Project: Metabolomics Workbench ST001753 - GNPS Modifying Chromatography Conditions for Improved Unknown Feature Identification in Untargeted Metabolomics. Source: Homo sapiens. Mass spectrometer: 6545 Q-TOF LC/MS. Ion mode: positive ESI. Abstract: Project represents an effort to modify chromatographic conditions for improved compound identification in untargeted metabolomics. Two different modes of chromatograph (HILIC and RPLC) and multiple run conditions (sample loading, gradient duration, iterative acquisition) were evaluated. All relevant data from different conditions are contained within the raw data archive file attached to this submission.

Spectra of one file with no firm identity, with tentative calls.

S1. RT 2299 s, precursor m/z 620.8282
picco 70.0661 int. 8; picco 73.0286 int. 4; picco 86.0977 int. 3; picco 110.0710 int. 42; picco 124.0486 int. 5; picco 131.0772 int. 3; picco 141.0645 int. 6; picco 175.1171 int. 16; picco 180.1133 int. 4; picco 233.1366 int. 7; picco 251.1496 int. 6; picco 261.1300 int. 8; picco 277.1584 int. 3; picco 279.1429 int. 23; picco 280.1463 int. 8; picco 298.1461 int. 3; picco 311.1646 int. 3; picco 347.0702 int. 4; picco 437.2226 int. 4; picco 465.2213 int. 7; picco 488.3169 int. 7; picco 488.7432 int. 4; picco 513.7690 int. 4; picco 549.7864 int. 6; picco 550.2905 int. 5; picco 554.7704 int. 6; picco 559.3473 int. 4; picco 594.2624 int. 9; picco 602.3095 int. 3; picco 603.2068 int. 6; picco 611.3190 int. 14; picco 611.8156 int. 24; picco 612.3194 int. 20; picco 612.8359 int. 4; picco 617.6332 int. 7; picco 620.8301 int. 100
Small ions: 73.0286 C3H5O2+, 70.0661 C4H8N+.

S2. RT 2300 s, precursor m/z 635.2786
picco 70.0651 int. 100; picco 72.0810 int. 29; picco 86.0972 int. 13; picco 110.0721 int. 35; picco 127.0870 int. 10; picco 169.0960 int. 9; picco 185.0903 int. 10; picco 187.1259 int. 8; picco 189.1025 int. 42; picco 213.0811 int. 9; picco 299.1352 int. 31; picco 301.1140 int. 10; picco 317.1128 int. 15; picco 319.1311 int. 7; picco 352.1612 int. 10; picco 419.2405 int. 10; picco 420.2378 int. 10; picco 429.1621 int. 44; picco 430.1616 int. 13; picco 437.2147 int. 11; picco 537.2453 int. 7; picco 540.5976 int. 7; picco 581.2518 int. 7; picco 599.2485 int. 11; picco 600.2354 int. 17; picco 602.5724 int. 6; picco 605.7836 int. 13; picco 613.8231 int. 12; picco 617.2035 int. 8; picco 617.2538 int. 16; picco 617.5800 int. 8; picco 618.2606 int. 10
Small ions: 127.0870 C6H11N2O+, 86.0972 C5H12N+, 72.0810 C4H10N+, 70.0651 C4H8N+.

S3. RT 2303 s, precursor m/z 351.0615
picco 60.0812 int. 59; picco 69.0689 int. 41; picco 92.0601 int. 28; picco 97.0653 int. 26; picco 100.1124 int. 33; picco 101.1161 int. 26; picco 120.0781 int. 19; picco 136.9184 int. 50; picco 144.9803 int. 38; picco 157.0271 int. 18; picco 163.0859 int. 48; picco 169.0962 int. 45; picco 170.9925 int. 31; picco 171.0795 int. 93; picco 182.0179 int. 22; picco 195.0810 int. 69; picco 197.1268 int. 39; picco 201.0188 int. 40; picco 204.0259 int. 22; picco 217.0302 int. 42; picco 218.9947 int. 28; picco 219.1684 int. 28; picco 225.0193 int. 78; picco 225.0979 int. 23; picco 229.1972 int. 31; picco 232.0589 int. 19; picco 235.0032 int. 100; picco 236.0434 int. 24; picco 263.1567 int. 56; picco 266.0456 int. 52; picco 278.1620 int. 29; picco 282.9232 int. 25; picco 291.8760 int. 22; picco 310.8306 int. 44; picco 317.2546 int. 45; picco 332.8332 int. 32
Small ions: 100.1124 C6H14N+, 97.0653 C6H9O+, 69.0689 C5H9+, 60.0812 C3H10N+.

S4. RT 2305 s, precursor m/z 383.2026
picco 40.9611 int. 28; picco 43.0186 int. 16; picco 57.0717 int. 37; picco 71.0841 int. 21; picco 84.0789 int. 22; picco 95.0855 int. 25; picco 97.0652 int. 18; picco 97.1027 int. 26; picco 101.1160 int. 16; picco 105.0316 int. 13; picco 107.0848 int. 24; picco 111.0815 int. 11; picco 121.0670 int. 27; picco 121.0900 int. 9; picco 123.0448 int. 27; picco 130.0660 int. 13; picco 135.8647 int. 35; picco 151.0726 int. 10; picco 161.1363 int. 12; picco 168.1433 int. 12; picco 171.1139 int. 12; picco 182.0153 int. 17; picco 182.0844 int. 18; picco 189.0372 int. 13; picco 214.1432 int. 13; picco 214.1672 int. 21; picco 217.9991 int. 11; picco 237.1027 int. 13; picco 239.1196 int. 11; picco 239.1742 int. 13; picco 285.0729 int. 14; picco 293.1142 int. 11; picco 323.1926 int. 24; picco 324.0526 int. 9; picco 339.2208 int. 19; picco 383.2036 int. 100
Small ions: 130.0660 C9H8N+, 123.0448 C7H7O2+, 111.0815 C7H11O+, 107.0848 C8H11+, 97.0652 C6H9O+, 95.0855 C7H11+, 43.0186 C2H3O+.

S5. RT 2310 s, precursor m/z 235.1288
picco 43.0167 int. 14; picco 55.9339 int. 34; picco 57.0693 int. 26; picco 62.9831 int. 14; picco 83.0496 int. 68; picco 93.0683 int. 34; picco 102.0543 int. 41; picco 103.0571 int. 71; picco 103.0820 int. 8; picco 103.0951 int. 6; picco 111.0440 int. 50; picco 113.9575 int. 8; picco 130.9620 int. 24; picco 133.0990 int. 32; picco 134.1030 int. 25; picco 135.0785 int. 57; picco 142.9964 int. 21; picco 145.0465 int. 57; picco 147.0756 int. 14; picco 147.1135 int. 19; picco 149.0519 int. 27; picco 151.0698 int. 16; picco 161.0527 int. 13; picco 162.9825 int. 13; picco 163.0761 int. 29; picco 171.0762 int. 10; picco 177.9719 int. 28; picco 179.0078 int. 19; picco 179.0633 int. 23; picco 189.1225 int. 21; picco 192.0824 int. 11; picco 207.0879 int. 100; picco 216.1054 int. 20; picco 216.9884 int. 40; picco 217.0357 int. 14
Neutral losses: CH2O2 to 189.1225. Small ions: 147.0756 C5H11N2O3+, 102.0543 C4H8NO2+, 83.0496 C5H7O+, 57.0693 C4H9+, 43.0167 C2H3O+.

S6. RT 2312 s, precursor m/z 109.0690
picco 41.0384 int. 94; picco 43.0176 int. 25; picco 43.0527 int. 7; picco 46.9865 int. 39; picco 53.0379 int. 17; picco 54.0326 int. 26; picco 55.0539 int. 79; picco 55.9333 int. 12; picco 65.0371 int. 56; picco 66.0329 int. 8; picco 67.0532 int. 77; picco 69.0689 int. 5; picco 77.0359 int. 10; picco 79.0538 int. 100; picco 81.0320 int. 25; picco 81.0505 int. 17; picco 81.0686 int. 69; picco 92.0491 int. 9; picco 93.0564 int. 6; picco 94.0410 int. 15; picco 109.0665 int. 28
Unassigned.

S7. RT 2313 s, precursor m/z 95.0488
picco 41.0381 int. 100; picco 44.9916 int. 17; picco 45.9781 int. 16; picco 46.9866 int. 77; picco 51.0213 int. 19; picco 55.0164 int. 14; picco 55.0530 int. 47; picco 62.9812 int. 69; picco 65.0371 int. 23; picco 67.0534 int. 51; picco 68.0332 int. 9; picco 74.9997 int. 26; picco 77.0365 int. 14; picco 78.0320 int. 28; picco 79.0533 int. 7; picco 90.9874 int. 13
Best ion formula, uncertain: C6H7O+. This spectrum alone may not be enough to confirm it.

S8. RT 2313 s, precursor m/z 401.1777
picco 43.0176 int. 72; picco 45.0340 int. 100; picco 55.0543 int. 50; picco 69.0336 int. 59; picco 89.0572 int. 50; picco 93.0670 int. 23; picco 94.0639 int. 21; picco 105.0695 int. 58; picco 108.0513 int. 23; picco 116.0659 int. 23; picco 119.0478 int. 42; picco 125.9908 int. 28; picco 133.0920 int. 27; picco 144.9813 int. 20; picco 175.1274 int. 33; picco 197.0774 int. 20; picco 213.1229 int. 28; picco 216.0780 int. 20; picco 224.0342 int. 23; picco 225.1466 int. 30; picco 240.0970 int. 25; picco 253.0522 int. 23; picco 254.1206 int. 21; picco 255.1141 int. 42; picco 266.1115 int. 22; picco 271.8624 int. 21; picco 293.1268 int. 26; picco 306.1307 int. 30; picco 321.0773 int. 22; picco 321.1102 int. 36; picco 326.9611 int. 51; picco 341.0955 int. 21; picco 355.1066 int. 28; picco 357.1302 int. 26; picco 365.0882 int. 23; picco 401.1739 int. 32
Neutral losses: C6H8O6 to 225.1466. Small ions: 105.0695 C8H9+, 55.0543 C4H7+, 45.0340 C2H5O+, 43.0176 C2H3O+.

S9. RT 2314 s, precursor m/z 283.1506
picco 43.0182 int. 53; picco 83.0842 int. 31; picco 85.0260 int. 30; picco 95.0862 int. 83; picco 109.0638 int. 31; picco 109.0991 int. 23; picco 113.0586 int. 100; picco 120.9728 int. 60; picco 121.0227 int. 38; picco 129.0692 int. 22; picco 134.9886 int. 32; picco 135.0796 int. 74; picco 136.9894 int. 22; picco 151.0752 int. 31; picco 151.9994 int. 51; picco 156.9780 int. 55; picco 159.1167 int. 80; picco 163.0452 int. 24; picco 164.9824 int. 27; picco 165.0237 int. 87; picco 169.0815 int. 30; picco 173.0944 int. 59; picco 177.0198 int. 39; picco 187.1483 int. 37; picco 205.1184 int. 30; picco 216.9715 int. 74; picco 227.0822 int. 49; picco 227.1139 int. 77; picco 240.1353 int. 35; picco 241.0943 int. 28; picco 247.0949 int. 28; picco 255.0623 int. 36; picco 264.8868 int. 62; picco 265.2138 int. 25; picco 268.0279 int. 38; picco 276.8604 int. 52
Small ions: 159.1167 C12H15+, 129.0692 C10H9+, 95.0862 C7H11+, 43.0182 C2H3O+.

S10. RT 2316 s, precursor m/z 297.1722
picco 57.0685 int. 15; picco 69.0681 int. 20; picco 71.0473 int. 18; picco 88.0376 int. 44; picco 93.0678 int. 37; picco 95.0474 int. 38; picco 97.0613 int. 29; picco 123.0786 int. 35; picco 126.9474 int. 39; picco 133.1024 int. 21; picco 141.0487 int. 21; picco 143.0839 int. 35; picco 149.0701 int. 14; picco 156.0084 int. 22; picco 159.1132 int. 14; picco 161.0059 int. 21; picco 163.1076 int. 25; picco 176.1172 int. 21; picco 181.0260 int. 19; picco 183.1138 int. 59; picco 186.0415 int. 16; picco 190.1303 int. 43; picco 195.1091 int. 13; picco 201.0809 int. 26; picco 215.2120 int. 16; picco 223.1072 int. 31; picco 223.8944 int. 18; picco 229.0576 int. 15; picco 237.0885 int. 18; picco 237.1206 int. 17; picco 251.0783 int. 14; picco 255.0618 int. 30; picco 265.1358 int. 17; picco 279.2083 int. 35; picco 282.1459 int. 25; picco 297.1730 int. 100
No annotation.

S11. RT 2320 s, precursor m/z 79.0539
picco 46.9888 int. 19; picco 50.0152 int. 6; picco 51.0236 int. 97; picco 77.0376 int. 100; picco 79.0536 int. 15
Best ion formula, uncertain: C6H7+.

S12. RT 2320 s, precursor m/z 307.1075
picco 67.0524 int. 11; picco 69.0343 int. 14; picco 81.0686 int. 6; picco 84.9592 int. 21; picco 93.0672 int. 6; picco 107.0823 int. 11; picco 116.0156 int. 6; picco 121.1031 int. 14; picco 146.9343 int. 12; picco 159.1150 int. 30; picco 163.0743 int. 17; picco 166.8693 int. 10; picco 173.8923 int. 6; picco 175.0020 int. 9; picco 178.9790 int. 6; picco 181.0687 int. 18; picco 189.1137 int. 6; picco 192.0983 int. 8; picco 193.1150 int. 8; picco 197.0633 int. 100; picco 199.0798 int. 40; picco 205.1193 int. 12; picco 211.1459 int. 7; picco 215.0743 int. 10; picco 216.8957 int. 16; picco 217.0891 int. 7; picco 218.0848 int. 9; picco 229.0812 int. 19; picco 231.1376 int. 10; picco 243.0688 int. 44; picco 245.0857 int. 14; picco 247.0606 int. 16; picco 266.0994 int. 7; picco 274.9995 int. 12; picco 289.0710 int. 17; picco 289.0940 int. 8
Best ion formula, uncertain: C18H15N2O3+. Much of the strong signal is not assigned to this ion.

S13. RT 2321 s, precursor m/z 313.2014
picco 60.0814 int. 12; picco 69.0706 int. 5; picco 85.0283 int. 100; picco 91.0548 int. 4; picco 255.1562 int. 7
Small ions: 85.0283 C4H5O2+, 69.0706 C5H9+, 60.0814 C3H10N+.

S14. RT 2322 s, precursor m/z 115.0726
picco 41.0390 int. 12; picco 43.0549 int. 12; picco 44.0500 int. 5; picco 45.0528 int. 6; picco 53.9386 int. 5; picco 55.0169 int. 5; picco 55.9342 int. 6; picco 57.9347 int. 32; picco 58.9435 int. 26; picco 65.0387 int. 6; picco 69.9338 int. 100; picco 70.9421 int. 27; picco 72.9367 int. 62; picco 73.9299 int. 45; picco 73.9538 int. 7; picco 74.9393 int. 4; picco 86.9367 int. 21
Small ions: 55.0169 C3H3O+, 41.0390 C3H5+.

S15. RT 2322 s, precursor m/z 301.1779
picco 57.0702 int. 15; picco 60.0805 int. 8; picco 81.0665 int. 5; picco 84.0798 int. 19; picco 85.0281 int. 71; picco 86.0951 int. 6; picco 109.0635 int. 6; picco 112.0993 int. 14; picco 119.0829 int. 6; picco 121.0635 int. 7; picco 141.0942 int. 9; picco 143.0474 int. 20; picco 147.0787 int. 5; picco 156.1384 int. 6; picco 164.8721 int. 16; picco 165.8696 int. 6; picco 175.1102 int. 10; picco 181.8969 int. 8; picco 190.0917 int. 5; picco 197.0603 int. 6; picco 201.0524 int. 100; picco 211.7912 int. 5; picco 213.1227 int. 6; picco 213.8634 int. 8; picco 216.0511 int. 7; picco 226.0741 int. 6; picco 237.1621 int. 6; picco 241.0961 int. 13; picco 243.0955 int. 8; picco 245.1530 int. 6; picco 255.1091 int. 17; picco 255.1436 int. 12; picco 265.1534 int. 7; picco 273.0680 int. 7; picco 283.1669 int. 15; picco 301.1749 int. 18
Neutral losses: H2O to 283.1669. Small ions: 85.0281 C4H5O2+, 84.0798 C5H10N+, 60.0805 C3H10N+, 57.0702 C4H9+.

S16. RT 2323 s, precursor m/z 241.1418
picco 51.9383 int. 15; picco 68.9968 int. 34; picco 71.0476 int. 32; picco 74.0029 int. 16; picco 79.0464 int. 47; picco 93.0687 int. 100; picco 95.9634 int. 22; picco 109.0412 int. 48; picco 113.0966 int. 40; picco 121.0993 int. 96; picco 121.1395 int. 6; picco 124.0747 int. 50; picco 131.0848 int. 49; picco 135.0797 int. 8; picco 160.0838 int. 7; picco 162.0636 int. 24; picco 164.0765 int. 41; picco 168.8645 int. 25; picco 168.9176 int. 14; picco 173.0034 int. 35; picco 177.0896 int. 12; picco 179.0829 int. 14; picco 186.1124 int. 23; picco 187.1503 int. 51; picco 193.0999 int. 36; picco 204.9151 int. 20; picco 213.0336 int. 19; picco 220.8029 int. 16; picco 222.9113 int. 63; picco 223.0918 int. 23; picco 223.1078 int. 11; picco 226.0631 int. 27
Small ions: 113.0966 C7H13O+.
